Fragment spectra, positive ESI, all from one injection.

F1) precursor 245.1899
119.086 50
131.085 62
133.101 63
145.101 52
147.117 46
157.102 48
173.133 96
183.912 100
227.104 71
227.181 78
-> Low-mass fragments fit 173.133 C13H17+, 133.101 C10H13+, 131.085 C10H11+. The spectrum may be mixed. RT = 10.2 min Energy setting: 32.

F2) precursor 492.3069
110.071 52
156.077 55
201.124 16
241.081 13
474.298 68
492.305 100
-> Tentative composition C26H42N3O6+. (p = 0.89). RT = 10.2 min Energy setting: 32.

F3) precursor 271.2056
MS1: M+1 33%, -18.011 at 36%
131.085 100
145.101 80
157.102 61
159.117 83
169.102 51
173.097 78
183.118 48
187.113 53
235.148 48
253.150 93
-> Low-mass fragments fit 159.117 C12H15+, 145.101 C11H13+, 131.085 C10H11+. RT = 10.2 min Energy setting: 32.

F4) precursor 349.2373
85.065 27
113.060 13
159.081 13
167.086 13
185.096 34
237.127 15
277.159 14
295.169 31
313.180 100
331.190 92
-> Tentative composition C21H33O4+. Some main peaks are unassigned, so the spectrum may be mixed. The spectrum may be mixed. RT = 10.2 min Energy setting: 32.

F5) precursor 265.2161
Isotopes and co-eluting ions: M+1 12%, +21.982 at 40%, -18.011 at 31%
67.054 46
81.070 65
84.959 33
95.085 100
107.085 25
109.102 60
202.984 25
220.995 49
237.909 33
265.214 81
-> Low-mass fragments fit 95.085 C7H11+, 81.070 C6H9+, 67.054 C5H7+. RT = 10.2 min Energy setting: 32.

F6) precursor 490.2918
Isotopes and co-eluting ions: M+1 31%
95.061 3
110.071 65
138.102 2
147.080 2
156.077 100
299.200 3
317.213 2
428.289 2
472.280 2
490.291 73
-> Likely formula C26H39N3O6 ([M+H]+, ion C26H40N3O6+). (p = 0.71). RT = 10.2 min Energy setting: 32.
Structure candidates for C26H39N3O6 [M+H]+, most likely first: O=C(CCCCCCC1C(=O)C=CC1C=CC(O)CCCCCO)NC(Cc1cnc[nH]1)C(=O)O (in silico): 13% | CCCCCC(O)C=CC1C(=O)CC(=O)C1CCCCCCC(=O)NC(Cc1cnc[nH]1)C(=O)O (in silico): 5% | CCCCCC(O)C=CC1C2CC(OO2)C1CC=CCCCC(=O)NC(Cc1cnc[nH]1)C(=O)O (in silico): 3% | not listed: 79%

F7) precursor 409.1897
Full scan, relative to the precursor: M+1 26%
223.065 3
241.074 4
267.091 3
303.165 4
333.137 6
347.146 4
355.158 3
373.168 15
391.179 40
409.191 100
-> Likely metal adduct ion. (p = 0.54). RT = 10.2 min Energy setting: 32.

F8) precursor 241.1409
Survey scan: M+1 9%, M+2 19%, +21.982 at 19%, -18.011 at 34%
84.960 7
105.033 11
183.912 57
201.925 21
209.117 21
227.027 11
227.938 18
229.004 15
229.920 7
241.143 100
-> No annotation. RT = 10.2 min Energy setting: 32.

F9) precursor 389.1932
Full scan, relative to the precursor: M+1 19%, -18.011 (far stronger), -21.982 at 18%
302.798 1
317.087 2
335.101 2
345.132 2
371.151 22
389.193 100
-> Tentative composition C20H30NaO6+. RT = 10.2 min Energy setting: 32.

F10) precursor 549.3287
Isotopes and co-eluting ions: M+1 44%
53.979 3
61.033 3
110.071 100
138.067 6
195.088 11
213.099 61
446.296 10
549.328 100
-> Low-mass fragments fit 110.071 C5H8N3+. Often a marker: 110.071 (histidine immonium); isomers are possible. Candidate ion formulas, none certain: C28H45N4O7+ (78% of fragment height). RT = 10.2 min Energy setting: 32.

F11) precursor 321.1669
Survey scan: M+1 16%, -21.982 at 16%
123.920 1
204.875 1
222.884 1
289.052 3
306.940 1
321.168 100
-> Tentative composition C16H26NaO5+. This scan alone may not settle the call. RT = 10.2 min Energy setting: 32.

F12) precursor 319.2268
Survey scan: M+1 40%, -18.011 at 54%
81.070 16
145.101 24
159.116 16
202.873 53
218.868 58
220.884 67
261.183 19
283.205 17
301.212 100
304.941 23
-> Neutral losses: 2 H2O to 283.205. Low-mass fragments fit 159.116 C12H15+, 145.101 C11H13+, 81.070 C6H9+. RT = 10.2 min Energy setting: 32.

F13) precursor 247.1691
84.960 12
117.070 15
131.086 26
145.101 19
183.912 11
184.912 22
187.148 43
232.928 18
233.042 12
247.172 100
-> Neutral losses: C2H4O2 to 187.148. Low-mass fragments fit 145.101 C11H13+, 117.070 C9H9+. The spectrum may be mixed. RT = 10.2 min Energy setting: 32.

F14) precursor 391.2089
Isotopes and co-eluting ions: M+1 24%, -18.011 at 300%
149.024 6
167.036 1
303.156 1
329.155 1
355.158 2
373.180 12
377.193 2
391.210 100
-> Composition C20H32NaO6+; not identified further. This scan alone may not settle the call. RT = 10.3 min Energy setting: 32.

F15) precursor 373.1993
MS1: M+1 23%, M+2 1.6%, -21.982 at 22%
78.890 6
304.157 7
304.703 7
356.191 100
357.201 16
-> Composition C20H30NaO5+; not identified further. This scan alone may not settle the call. Some main peaks are unassigned, so the spectrum may be mixed. RT = 10.3 min Energy setting: 32.

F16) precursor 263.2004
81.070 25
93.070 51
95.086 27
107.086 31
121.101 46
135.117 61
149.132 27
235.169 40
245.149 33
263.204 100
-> Neutral losses: C2H4 to 235.169. Low-mass fragments fit 135.117 C10H15+, 121.101 C9H13+, 93.070 C7H9+. Candidate ion formulas, none certain: C17H27O2+ (81% of fragment height). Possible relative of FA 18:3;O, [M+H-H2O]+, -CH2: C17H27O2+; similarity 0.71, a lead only. The spectrum may be mixed. RT = 10.3 min Energy setting: 32.

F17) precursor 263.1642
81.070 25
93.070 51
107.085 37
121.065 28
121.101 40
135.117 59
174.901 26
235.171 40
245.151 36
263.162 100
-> Low-mass fragments fit 135.117 C10H15+, 121.101 C9H13+, 93.070 C7H9+. The spectrum may be mixed. RT = 10.3 min Energy setting: 32.

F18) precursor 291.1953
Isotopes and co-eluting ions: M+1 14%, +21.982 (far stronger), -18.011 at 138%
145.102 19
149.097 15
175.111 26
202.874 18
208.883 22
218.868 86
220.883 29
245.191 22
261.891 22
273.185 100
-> Neutral losses: H2O to 273.185, CH2O2 to 245.191. Low-mass fragments fit 145.102 C11H13+. RT = 10.3 min Energy setting: 32.

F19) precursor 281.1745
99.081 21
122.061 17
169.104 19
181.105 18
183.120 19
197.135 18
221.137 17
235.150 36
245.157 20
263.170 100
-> Composition C16H25O4+; not identified further. This scan alone may not settle the call. The spectrum may be mixed. RT = 10.3 min Energy setting: 32.

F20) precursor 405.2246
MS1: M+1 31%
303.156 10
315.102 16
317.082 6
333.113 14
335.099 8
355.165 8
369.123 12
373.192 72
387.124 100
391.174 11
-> Composition C21H34NaO6+; not identified further. This scan alone may not settle the call. Some main peaks are unassigned, so the spectrum may be mixed. RT = 10.3 min Energy setting: 32.

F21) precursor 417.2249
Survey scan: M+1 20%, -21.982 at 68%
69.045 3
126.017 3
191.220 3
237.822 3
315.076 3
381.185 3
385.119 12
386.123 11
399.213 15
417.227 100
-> Tentative composition C22H34NaO6+. This scan alone may not settle the call. RT = 10.3 min Energy setting: 32.

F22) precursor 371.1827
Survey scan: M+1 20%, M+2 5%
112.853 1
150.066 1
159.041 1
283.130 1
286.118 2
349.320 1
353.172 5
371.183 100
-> Neutral losses: H2O to 353.172. Likely formula C20H28O5 ([M+Na]+, ion C20H28NaO5+). (p = 0.83). RT = 10.3 min Energy setting: 32.
Structure candidates for C20H28O5 [M+Na]+, most likely first: Isocohumulone, CC(C)=CCC(=O)C1(O)C(O)=C(C(=O)C(C)C)C(=O)C1CC=C(C)C: 10% | not listed: 90%

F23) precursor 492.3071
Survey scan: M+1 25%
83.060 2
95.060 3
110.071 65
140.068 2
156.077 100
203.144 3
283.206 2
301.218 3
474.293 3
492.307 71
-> Likely formula C26H41N3O6 ([M+H]+, ion C26H42N3O6+). (p = 0.80). RT = 10.3 min Energy setting: 32.
Structure candidates for C26H41N3O6 [M+H]+, most likely first: CCCCCC(O)C=CC1C(O)CC(=O)C1CCCCCCC(=O)NC(Cc1cnc[nH]1)C(=O)O (in silico): 17% | not listed: 83%

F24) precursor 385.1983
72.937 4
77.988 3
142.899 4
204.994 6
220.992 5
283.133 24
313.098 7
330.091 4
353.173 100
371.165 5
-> Neutral losses: CH4O to 353.173. Tentative composition C21H30NaO5+. This scan alone may not settle the call. (p = 0.74) The spectrum may be mixed. RT = 10.3 min Energy setting: 32.

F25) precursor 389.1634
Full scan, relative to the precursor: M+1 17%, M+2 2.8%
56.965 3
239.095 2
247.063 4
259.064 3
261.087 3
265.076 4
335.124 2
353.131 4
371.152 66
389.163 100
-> Likely metal adduct ion. (p = 0.52). RT = 10.3 min Energy setting: 32.

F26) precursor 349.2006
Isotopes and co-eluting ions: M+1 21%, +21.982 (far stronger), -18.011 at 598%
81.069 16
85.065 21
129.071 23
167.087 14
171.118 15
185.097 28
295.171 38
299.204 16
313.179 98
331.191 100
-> Neutral losses: H2O to 331.191, 2 H2O to 313.179. Likely formula C20H28O5 ([M+H]+, ion C20H29O5+). (p = 0.77). RT = 10.3 min Energy setting: 32.

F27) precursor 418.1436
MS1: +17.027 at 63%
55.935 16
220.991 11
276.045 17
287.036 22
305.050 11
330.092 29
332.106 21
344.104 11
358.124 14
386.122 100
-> Reads as iron adduct ion (FeC18H33NO4Cl+). (p = 0.77). RT = 10.3 min Energy setting: 32.

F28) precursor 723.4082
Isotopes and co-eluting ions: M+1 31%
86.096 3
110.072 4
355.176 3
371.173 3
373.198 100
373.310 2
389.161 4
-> Tentative composition C40H60NaO10+. (p = 0.65). RT = 10.3 min Energy setting: 32.

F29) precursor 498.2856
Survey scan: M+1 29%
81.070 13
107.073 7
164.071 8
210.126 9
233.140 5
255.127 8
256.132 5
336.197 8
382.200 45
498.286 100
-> Composition C29H40NO6+; not identified further. (p = 0.98). RT = 10.3 min Energy setting: 32.

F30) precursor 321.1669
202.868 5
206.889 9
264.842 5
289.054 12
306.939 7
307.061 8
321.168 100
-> Tentative composition C16H26NaO5+. This scan alone may not settle the call. RT = 10.3 min Energy setting: 32.

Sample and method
Organism: Homo sapiens
Acquired on: Thermo Q Exactive HF-X Orbitrap
Run details: material: seminal plasma; birth outcome: Live birth; clinical group: normal semen quality; chromatography: Reversed phase; Acquity UPLC HSS T3 C18 (100 x 2.1mm, 1.8um); seminal quality: NSQ
Title: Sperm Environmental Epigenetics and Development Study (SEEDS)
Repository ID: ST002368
